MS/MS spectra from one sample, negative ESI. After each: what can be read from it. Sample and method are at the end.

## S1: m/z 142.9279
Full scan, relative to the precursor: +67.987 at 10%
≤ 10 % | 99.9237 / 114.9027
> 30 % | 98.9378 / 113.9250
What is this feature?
Reads as inorganic or metal-containing ion. (p = 0.80). Retention time: 40.8 min. Energy setting: 21.5.

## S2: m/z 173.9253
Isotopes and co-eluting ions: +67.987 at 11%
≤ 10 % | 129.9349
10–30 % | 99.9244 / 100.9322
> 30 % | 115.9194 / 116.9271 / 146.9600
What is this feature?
Reads as inorganic or metal-containing ion. (p = 0.80). Retention time: 40.9 min. Energy setting: 21.5.

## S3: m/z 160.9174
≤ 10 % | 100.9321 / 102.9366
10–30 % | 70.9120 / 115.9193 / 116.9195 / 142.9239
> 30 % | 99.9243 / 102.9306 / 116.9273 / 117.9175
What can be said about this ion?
Reads as inorganic or metal-containing ion. (p = 0.80) The spectrum may be mixed. Retention time: 40.9 min. Energy setting: 21.5.

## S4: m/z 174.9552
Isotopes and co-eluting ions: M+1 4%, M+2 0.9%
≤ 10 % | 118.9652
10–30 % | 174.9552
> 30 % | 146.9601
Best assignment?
Reads as inorganic or metal-containing ion. (p = 0.80). Retention time: 40.9 min. Energy setting: 21.5.

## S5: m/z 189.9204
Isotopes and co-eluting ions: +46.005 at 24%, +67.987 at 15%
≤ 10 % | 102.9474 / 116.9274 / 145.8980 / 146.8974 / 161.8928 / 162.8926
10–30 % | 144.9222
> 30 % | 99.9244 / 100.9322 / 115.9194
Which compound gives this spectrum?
Reads as inorganic or metal-containing ion. (p = 0.80). Retention time: 40.9 min. Energy setting: 21.5.

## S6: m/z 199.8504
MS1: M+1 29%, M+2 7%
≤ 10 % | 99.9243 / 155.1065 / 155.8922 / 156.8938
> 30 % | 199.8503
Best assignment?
Reads as inorganic or metal-containing ion. (p = 0.80). Retention time: 40.9 min. Energy setting: 21.5.

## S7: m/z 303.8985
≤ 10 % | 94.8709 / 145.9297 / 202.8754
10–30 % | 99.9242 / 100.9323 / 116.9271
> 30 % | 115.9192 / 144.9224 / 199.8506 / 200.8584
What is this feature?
Reads as inorganic or metal-containing ion. (p = 0.80). Retention time: 40.9 min. Energy setting: 21.5.

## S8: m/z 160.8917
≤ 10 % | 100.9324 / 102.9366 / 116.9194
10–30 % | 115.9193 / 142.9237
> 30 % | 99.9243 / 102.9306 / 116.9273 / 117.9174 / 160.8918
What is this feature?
Reads as inorganic or metal-containing ion. (p = 0.80) The spectrum may be mixed. Retention time: 40.9 min. Energy setting: 21.5.

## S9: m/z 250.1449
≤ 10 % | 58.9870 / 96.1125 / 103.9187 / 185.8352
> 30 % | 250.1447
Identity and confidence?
Reads as inorganic or metal-containing ion. This scan alone may not settle the call. (p = 0.78). Retention time: 40.9 min. Energy setting: 21.5.

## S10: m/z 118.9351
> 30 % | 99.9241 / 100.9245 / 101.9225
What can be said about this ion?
Reads as inorganic or metal-containing ion. This scan alone may not settle the call. (p = 0.78) The spectrum may be mixed. Retention time: 40.9 min. Energy setting: 21.5.

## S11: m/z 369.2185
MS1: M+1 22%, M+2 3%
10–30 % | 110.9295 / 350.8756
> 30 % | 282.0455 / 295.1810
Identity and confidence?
Tentative composition C22H29N2O3-. This scan alone may not settle the call. (p = 0.70). Retention time: 40.9 min. Energy setting: 21.5.

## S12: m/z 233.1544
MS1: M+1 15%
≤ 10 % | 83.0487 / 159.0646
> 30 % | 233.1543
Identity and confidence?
Tentative composition C15H21O2-. This scan alone may not settle the call. Retention time: 40.9 min. Energy setting: 21.5.

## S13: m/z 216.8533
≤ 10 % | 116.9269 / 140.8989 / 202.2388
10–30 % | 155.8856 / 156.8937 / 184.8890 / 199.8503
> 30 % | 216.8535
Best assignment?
Reads as inorganic or metal-containing ion. (p = 0.80). Retention time: 40.9 min. Energy setting: 21.5.

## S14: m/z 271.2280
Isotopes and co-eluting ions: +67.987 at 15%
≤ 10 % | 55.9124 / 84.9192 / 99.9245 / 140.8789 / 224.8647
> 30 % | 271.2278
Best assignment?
Tentative composition C16H31O3-. Retention time: 40.9 min. Energy setting: 21.5.

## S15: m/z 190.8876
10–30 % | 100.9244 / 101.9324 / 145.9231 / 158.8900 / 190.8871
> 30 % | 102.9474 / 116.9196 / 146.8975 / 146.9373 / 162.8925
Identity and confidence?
Reads as inorganic or metal-containing ion. (p = 0.80) The spectrum may be mixed. Retention time: 40.9 min. Energy setting: 21.5.

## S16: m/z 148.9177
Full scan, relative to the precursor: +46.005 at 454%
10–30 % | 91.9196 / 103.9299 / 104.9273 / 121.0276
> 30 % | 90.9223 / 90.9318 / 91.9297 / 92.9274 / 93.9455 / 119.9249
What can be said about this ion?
Reads as inorganic or metal-containing ion. (p = 0.80). Retention time: 40.9 min. Energy setting: 21.5.

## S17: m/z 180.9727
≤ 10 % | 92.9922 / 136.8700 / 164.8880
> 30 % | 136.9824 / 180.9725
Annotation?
Reads as inorganic or metal-containing ion. (p = 0.80). Retention time: 40.9 min. Energy setting: 21.5.

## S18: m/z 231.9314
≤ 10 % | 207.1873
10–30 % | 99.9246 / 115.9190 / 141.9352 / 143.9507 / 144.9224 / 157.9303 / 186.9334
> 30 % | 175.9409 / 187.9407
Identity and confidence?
Reads as inorganic or metal-containing ion. (p = 0.80). Retention time: 40.9 min. Energy setting: 21.5.

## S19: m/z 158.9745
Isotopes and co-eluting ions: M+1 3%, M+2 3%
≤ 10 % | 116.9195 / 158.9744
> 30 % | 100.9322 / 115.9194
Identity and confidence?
Reads as inorganic or metal-containing ion. (p = 0.80). Retention time: 40.9 min. Energy setting: 21.5.

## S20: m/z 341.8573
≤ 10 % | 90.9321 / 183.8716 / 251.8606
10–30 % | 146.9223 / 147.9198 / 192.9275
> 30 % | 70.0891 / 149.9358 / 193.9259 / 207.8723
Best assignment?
Reads as inorganic or metal-containing ion. (p = 0.80). Retention time: 40.9 min. Energy setting: 21.5.

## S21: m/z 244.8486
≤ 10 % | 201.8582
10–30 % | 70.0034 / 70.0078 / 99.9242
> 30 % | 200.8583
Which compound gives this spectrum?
Reads as inorganic or metal-containing ion. (p = 0.80). Retention time: 40.9 min. Energy setting: 21.5.

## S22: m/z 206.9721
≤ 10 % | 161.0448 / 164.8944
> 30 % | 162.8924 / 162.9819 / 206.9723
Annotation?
Reads as inorganic or metal-containing ion. (p = 0.80) The spectrum may be mixed. Retention time: 41.0 min. Energy setting: 21.5.

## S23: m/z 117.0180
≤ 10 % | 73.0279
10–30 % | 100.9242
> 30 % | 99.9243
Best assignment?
Reads as inorganic or metal-containing ion. (p = 0.80) The spectrum may be mixed. Retention time: 41.0 min. Energy setting: 21.5.

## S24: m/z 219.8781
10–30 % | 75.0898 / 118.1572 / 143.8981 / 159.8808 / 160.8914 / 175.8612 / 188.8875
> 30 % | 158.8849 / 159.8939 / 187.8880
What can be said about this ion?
Reads as inorganic or metal-containing ion. (p = 0.80). Retention time: 41.0 min. Energy setting: 21.5.

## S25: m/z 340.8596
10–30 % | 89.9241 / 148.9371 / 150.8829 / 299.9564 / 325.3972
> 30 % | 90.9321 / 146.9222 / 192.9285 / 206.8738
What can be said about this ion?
Reads as inorganic or metal-containing ion. (p = 0.80). Retention time: 41.0 min. Energy setting: 21.5.

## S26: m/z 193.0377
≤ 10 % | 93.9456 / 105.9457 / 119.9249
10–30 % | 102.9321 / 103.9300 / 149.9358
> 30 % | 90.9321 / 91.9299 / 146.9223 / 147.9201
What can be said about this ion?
Reads as inorganic or metal-containing ion. (p = 0.80) The spectrum may be mixed. Retention time: 41.0 min. Energy setting: 21.5.

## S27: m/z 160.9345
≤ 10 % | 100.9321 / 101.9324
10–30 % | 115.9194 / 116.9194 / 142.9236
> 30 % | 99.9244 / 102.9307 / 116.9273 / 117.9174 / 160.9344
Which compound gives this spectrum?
Reads as inorganic or metal-containing ion. (p = 0.80) The spectrum may be mixed. Retention time: 41.0 min. Energy setting: 21.5.

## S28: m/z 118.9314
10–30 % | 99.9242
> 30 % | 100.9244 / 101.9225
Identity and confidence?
Reads as inorganic or metal-containing ion. (p = 0.80) The spectrum may be mixed. Retention time: 41.0 min. Energy setting: 21.5.

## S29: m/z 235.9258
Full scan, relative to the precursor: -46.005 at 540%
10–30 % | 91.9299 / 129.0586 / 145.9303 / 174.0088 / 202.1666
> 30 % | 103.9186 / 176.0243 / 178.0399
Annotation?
Reads as inorganic or metal-containing ion. This scan alone may not settle the call. (p = 0.78). Retention time: 41.0 min. Energy setting: 21.5.

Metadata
Sample origin: Solanum lycopersicum
MS platform: Thermo Q Exactive Plus Orbitrap
Treatment: hypoxia (48 h waterlogging)
Strain: Moneymaker
Extract: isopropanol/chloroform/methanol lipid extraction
Method: C30 reversed phase, negative mode
Material: roots
This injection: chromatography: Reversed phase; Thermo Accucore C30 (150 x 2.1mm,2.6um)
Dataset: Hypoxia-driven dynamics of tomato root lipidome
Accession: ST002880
